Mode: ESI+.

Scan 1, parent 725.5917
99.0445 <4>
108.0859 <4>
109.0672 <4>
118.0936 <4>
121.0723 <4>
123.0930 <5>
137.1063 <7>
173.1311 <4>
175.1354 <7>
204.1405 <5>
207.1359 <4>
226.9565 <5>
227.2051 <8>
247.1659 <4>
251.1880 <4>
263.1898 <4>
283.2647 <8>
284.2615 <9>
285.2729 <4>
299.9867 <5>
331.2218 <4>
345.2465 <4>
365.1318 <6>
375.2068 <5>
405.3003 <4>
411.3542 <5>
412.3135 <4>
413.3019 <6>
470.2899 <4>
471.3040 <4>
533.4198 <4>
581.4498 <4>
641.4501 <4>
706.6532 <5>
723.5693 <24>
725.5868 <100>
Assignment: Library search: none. Formula: undetermined. Low-mass fragments fit 173.1311 C13H17+, 137.1063 C8H13N2+, 99.0445 C5H7O2+. Observed at 697 s.

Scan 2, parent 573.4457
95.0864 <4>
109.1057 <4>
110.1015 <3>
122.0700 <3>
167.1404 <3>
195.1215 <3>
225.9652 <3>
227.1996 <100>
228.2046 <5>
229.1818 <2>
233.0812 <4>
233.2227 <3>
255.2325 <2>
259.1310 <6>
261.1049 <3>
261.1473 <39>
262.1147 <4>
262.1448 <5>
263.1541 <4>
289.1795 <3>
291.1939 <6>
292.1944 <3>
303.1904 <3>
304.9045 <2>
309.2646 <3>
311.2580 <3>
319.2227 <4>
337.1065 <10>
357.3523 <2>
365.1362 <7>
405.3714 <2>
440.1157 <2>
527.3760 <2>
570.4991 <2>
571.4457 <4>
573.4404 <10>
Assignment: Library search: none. Formula candidates: C31H61N2O7+ 0.24. Observed at 700 s.

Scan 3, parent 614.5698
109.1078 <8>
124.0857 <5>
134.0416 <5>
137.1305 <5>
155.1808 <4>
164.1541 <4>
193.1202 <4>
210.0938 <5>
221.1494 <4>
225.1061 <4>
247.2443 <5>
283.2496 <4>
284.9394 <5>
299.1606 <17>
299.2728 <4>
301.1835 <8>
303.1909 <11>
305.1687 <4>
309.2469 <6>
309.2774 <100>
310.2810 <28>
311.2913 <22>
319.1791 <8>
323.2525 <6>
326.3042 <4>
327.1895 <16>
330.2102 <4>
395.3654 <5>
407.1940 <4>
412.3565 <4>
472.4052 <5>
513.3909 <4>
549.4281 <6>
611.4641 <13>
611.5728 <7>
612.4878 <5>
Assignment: Ion formula probably C37H76NO5+. Observed at 702 s.

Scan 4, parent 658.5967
135.1156 <3>
309.2776 <100> C20H37O2+
309.3252 <2>
310.2812 <32>
311.2909 <13>
343.2127 <2>
345.2017 <5>
347.2125 <2>
373.2401 <2>
377.2774 <2>
403.2491 <3>
Assignment: Ion formula probably C39H80NO6+. Estimated probability 0.59. Observed at 704 s.
Chance of each structure for C39H76O6 [M+NH4]+: CCCCCCCCC=CCCCCCCCC(=O)OCCOCCOCCOCCOCCCCCCCCCCCCC (in silico) (0.15); other (0.85)

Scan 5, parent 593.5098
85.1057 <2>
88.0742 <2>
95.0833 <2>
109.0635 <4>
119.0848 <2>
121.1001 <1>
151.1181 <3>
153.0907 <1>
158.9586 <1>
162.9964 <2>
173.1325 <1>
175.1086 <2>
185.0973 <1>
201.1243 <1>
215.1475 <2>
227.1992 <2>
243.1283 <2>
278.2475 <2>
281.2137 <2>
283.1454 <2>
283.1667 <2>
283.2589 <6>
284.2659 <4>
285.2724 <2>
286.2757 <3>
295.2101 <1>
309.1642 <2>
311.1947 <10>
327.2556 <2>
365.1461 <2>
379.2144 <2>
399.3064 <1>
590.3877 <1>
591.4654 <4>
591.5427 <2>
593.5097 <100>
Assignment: Ion formula probably C35H70NaO5+. Another ion of the same compound would help confirm this. Observed at 706 s.

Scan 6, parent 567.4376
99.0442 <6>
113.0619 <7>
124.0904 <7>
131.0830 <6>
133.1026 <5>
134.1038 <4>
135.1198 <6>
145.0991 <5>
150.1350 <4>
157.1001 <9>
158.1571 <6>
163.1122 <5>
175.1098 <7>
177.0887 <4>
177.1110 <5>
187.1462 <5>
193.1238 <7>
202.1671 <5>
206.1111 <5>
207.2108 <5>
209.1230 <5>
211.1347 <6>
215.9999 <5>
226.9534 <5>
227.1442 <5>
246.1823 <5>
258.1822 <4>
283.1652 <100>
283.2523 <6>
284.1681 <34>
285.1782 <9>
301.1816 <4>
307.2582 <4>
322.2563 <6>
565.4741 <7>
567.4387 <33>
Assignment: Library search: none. Formula: undetermined. Low-mass fragments fit 157.1001 C12H13+, 99.0442 C5H7O2+. Observed at 707 s.

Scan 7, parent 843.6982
125.0935 <4>
127.0706 <4>
185.1536 <4>
188.1434 <5>
195.1345 <4>
237.0963 <4>
241.2089 <4>
280.2642 <6>
353.1601 <3>
433.2534 <4>
433.3423 <100> C29H46NaO+
434.3445 <46>
435.3515 <4>
436.3476 <4>
451.3548 <47>
452.3599 <11>
474.3629 <3>
529.4181 <9>
532.4216 <7>
542.4088 <4>
575.5551 <4>
625.4716 <4>
646.6066 <5>
656.4834 <4>
662.5594 <6>
662.6085 <12>
664.6271 <14>
665.6333 <5>
680.6191 <5>
681.6130 <5>
682.6177 <7>
682.6528 <6>
683.6302 <6>
840.6209 <6>
841.5876 <12>
841.6454 <6>
Assignment: Ion formula probably C58H92NaO2+. Estimated probability 0.85. Observed at 707 s.

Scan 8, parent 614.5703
111.1037 <4>
124.0854 <4>
133.0972 <6>
143.1062 <4> C8H15O2+
149.1314 <5> C11H17+
151.1098 <4>
172.0842 <3>
193.1613 <4>
209.1221 <4>
213.1455 <4>
216.9159 <4>
219.1051 <3>
236.9817 <3>
249.1919 <4>
259.1428 <4>
273.1715 <4>
281.2361 <3>
283.2633 <3>
297.2758 <4>
301.1715 <3>
302.1743 <3>
309.2780 <100> C20H37O2+
310.2795 <19>
311.2342 <3>
311.2920 <29> C20H39O2+
312.2885 <3>
315.1543 <3>
319.1760 <4>
327.2192 <4>
329.2073 <5>
341.1154 <3>
362.1972 <5>
597.4523 <4>
611.4807 <3>
611.5338 <3>
612.4818 <4>
Assignment: Ion formula probably C37H76NO5+. Estimated probability 0.58. Observed at 709 s.

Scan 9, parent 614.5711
83.0828 <4>
111.1145 <4>
121.0643 <4> C8H9O+
195.1401 <3>
205.0537 <4>
207.1018 <3>
227.1387 <4>
227.2032 <5>
235.1384 <3>
251.1229 <3>
252.1719 <3>
253.2218 <5>
258.1905 <4>
283.2640 <9>
285.2699 <3>
289.1763 <5>
302.1492 <4>
302.1774 <3>
305.1634 <12>
307.1595 <3>
309.2770 <100> C20H37O2+
310.2412 <4>
310.2802 <38>
311.2940 <18> C20H39O2+
317.1759 <4>
319.1917 <6>
323.2556 <3>
329.2023 <16>
330.2071 <6>
345.2441 <3>
377.2754 <3>
411.3647 <4>
412.3985 <3>
417.3370 <3>
549.4206 <4>
612.4822 <3>
Assignment: Ion formula probably C37H76NO5+. Estimated probability 0.59. Observed at 711 s.

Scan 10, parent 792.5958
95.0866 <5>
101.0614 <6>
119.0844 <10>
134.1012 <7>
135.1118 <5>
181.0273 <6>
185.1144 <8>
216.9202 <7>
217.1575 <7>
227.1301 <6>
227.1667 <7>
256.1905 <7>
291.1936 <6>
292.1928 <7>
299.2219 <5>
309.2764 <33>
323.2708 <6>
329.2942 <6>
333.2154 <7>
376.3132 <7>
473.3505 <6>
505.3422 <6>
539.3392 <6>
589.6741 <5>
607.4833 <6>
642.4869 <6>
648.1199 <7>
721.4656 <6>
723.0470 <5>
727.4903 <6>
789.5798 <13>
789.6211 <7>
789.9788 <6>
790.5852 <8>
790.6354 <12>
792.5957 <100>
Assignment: Ion formula probably C44H83NNaO9+. Another ion of the same compound would help confirm this. Observed at 714 s.

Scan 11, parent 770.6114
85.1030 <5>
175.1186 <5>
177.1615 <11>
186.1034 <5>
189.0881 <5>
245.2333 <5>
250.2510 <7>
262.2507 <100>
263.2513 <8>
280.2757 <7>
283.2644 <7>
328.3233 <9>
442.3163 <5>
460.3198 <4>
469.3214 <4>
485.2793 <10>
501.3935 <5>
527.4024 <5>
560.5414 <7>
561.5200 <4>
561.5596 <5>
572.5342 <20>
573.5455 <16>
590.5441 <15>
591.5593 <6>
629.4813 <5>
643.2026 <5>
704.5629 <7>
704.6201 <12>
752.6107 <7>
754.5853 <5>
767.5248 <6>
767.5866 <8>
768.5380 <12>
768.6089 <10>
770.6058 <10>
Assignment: Ion formula probably C44H84NO9+. Observed at 715 s.

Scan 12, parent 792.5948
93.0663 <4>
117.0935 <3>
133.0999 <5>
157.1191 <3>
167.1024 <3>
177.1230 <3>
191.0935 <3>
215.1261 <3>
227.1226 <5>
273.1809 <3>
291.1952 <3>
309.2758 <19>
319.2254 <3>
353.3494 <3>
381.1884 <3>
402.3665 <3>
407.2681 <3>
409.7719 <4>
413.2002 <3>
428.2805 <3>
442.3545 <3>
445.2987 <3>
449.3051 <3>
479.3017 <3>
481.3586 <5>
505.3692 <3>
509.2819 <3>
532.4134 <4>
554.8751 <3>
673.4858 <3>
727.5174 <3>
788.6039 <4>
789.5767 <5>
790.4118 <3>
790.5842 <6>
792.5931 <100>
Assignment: Ion formula probably C44H83NNaO9+. Another ion of the same compound would help confirm this. Observed at 715 s.

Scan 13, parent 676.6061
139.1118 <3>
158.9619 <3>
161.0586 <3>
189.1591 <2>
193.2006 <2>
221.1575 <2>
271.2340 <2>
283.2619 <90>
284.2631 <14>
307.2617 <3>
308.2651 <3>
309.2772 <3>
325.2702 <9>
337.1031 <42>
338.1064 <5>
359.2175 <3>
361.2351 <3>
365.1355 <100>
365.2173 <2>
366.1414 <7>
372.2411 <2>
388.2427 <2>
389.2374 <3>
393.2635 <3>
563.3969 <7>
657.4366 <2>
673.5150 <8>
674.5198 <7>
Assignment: Ion formula probably C39H82NO7+. Observed at 719 s.

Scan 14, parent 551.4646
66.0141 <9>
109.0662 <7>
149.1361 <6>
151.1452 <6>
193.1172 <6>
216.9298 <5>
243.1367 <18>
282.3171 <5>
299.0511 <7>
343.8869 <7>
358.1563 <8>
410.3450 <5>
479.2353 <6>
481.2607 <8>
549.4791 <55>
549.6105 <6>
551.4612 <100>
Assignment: Ion formula probably C32H64NaO5+. Another ion of the same compound would help confirm this. Observed at 746 s.

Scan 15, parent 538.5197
82.0659 <7>
109.1015 <4>
171.9938 <5>
174.0624 <5>
177.1312 <6>
221.1595 <4>
236.2443 <7>
236.2719 <7>
238.0596 <4>
252.2673 <10> C17H34N+
264.2674 <100> C18H34N+
264.3102 <7>
265.2703 <21>
268.3116 <6>
280.2526 <4>
282.2751 <37>
283.2745 <7>
311.2965 <7>
313.2738 <5> C19H37O3+
327.2007 <5>
365.1443 <6>
465.4734 <4>
504.4994 <4>
520.4716 <6>
535.3455 <5>
536.4322 <5>
538.5126 <4> precursor
Assignment: Probably Cer 34:1;O2, C34H67NO3, as [M+H]+. This scan alone may not settle the call. Estimated probability 0.71. Observed at 749 s.

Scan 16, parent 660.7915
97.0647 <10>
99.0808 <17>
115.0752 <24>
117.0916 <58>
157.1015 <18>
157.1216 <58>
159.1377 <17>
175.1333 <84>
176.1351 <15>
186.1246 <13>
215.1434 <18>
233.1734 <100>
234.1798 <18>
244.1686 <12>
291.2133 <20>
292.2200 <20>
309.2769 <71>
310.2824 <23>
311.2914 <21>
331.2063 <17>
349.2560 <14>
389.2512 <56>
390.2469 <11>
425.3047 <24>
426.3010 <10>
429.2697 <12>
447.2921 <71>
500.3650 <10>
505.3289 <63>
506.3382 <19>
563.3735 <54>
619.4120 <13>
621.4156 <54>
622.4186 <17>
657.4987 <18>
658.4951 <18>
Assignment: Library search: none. Formula: undetermined. Low-mass fragments fit 159.1377 C9H19O2+, 157.1015 C12H13+, 115.0752 C6H11O2+, 99.0808 C6H11O+, 97.0647 C6H9O+. Observed at 750 s.

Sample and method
Organism or sample type: Homo sapiens
Acquired on: maXis
Study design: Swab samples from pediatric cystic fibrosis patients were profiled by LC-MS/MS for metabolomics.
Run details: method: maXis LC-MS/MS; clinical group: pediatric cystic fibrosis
Data set: Pediatric CF samples
Tags: Cystic fibrosis, pediatric
Repository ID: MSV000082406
